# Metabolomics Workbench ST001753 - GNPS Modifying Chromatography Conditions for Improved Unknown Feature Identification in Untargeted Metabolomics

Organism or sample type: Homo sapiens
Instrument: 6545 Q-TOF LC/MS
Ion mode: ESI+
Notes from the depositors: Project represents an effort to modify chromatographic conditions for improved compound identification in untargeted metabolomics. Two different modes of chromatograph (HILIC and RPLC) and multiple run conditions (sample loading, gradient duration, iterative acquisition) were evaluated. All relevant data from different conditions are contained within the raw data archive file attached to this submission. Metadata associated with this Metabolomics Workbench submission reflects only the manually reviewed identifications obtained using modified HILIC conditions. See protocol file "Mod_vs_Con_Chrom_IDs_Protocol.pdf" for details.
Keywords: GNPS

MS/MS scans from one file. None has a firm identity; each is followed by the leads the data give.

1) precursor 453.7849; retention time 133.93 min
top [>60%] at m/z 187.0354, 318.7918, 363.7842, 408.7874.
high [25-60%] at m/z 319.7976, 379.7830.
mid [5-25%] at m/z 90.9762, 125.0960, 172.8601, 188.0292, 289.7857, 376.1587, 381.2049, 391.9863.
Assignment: Likely inorganic or metal-containing ion.

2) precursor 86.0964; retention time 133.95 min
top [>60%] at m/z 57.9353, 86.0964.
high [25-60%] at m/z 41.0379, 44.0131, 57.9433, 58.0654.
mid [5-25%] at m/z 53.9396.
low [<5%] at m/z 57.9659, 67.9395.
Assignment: Ion formula probably C5H12N+. A better scan would help confirm this.

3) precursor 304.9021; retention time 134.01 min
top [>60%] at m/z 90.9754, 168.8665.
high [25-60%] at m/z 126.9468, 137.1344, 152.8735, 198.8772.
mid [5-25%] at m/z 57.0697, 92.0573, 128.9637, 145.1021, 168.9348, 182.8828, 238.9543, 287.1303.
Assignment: Likely inorganic or metal-containing ion.

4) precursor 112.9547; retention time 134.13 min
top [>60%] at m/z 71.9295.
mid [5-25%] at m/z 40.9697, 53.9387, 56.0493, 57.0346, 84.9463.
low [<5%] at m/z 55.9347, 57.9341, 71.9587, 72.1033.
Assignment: Likely inorganic or metal-containing ion.

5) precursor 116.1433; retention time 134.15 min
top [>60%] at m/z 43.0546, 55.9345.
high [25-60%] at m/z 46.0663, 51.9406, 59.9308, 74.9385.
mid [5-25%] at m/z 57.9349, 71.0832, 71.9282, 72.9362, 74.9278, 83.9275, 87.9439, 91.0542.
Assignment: C7H18N+; most likely C7H17N as [M+H]+. No structure assigned. Some main peaks are unassigned, so the spectrum may be mixed.

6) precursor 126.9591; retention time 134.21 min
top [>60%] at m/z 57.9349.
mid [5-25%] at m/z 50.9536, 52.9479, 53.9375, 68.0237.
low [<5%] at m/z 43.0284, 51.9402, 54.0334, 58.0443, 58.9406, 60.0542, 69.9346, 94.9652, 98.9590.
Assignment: Likely inorganic or metal-containing ion.

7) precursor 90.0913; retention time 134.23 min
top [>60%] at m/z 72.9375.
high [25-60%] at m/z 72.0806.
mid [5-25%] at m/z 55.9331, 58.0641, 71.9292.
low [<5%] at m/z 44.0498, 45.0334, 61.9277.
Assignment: C4H12NO+; most likely C4H11NO as [M+H]+. No structure assigned. Some main peaks are unassigned, so the spectrum may be mixed.

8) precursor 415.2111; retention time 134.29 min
top [>60%] at m/z 119.0849 [C9H11+].
high [25-60%] at m/z 64.9775.
mid [5-25%] at m/z 46.0656, 90.9750, 99.0438 [C5H7O2+], 120.0886, 135.0797 [C9H11O+], 201.0412, 210.9028, 221.0607 [C15H9O2+ (loss of C9H22O4)], 279.8220, 325.1080, 355.8166.
low [<5%] at m/z 111.0439 [C6H7O2+].
Assignment: C24H31O6+; most likely C24H30O6 as [M+H]+. No structure assigned.

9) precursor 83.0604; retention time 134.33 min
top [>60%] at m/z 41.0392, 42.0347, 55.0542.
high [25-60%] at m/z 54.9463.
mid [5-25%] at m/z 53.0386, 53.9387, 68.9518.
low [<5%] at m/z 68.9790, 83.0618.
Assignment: The ion is C4H7N2+.

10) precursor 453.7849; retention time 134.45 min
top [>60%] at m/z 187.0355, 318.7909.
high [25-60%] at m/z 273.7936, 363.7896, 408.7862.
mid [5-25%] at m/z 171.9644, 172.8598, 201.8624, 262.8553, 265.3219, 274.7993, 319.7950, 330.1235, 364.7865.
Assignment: Likely inorganic or metal-containing ion.

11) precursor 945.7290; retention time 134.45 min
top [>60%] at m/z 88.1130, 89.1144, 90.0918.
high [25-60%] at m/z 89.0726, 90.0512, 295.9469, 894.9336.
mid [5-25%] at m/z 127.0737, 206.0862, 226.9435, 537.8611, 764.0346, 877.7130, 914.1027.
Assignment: By mass alone: 90.0918 C4H12NO+, 88.1130 C5H14N+.

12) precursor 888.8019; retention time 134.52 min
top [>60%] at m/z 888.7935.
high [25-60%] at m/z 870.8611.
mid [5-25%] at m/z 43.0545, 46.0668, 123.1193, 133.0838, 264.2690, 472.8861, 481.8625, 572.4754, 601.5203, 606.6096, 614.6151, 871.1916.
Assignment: Ion formula probably C56H106NO6+.

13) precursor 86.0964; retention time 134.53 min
top [>60%] at m/z 41.0388 [C3H5+ (loss of C2H7N)], 57.9356, 86.0962 [precursor].
high [25-60%] at m/z 44.0129, 55.9350, 56.0487 [C3H6N+ (loss of C2H6)], 58.0660 [C3H8N+ (loss of C2H4)].
mid [5-25%] at m/z 43.0401, 45.0336, 69.0699 [C5H9+ (loss of NH3)].
low [<5%] at m/z 41.0618.
Assignment: C5H12N+; most likely C5H11N as [M+H]+. No structure assigned.
Structure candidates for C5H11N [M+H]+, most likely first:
  Piperidine, C1CCNCC1, p=0.21
  Cyclopentylamine, NC1CCCC1, p=0.10
  other, p=0.69

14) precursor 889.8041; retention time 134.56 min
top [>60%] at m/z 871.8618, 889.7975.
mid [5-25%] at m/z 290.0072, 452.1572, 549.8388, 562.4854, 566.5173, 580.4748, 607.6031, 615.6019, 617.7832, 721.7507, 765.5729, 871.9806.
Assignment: Ion formula probably C56H106NO6+. The selected precursor is its M+1 isotope peak.

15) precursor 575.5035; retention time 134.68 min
top [>60%] at m/z 575.5034 [precursor].
mid [5-25%] at m/z 67.0530 [C5H7+], 71.0858 [C5H11+], 81.0702 [C6H9+], 95.0864 [C7H11+], 111.1177 [C8H15+], 119.0844 [C9H11+], 125.0909, 125.1312 [C9H17+], 189.1617, 240.2347, 247.2439, 263.2317, 481.1925.
Assignment: C37H67O4+; most likely C37H68O5 as [M+H-H2O]+. No structure assigned. Likely class: Glycerolipids.

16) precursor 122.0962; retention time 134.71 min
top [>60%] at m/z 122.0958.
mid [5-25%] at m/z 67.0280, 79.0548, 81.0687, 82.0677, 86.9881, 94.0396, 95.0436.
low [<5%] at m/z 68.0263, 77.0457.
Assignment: The ion is C8H12N+.

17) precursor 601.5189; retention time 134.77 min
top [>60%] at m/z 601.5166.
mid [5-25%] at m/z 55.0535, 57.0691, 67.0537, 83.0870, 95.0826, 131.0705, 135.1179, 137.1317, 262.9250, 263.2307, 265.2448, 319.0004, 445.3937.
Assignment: Ion formula probably C39H69O4+.

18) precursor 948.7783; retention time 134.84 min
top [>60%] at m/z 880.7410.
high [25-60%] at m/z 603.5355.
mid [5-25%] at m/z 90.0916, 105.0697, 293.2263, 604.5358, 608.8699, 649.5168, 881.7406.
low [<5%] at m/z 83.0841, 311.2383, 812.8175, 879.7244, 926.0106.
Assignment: By mass alone: 105.0697 C8H9+, 90.0916 C4H12NO+.

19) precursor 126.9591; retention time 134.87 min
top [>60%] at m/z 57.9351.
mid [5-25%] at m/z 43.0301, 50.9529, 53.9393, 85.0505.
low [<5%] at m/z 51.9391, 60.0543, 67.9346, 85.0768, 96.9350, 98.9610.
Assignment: Likely inorganic or metal-containing ion.

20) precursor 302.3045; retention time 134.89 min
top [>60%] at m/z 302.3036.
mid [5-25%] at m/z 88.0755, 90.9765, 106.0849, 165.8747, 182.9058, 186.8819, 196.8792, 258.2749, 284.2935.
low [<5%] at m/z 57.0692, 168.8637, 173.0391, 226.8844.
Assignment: C18H40NO2+; most likely C18H39NO2 as [M+H]+. No structure assigned.

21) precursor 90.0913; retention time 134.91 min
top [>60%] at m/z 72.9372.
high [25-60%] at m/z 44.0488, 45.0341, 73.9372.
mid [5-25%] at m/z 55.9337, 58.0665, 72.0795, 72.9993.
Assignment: C4H12NO+; most likely C4H11NO as [M+H]+. No structure assigned. Some main peaks are unassigned, so the spectrum may be mixed.

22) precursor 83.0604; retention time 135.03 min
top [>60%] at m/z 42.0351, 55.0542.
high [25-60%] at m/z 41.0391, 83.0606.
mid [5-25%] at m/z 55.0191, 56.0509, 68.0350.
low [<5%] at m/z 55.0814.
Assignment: Possibly a dimer of the ion at 42.0351. By mass alone: 55.0542 C4H7+, 41.0391 C3H5+.

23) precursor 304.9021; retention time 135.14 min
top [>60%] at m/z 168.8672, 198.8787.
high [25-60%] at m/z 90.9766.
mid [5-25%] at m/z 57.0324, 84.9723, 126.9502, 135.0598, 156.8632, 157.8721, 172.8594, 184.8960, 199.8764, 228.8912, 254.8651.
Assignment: Likely inorganic or metal-containing ion.

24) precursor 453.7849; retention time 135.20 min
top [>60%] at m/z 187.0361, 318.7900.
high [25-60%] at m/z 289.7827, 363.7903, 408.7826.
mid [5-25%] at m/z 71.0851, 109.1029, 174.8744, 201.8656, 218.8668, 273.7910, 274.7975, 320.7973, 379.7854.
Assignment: Likely inorganic or metal-containing ion.

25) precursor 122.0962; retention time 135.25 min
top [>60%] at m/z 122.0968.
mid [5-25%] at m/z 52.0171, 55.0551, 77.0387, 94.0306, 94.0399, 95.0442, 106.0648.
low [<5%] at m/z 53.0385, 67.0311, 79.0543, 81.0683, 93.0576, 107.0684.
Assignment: C8H12N+; most likely C8H11N as [M+H]+. No structure assigned.

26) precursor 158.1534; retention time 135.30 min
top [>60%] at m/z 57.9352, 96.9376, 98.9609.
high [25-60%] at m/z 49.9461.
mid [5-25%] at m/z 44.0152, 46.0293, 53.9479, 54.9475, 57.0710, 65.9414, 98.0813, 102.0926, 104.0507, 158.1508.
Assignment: Ion formula probably C9H20NO+. This spectrum alone may not be enough to confirm it. Some main peaks are unassigned, so the spectrum may be mixed.

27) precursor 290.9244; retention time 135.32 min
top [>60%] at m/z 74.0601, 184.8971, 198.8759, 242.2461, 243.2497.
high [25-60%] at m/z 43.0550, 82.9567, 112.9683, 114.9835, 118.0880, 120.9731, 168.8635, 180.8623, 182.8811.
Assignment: By mass alone: 74.0601 C3H8NO+, 43.0550 C3H7+.

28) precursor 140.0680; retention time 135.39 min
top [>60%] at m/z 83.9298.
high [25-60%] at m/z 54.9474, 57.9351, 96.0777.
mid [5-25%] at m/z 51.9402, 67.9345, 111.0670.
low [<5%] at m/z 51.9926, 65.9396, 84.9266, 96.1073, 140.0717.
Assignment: Likely inorganic or metal-containing ion.

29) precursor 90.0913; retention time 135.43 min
top [>60%] at m/z 44.0502 [C2H6N+ (loss of C2H6O)], 72.9371.
high [25-60%] at m/z 45.0350.
mid [5-25%] at m/z 42.0352, 46.0654 [C2H8N+ (loss of C2H4O)], 54.9365, 55.9349, 58.0630, 71.9291.
low [<5%] at m/z 55.9546, 72.9693.
Assignment: [M+H]+ of C4H11NO; best candidate, uncertain: Dimethylethanolamine, CN(C)CCO. Likely class: Organonitrogen compounds. A better scan would help confirm this.
Structure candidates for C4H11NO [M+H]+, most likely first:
  Dimethylethanolamine, CN(C)CCO, p=0.68
  other, p=0.32
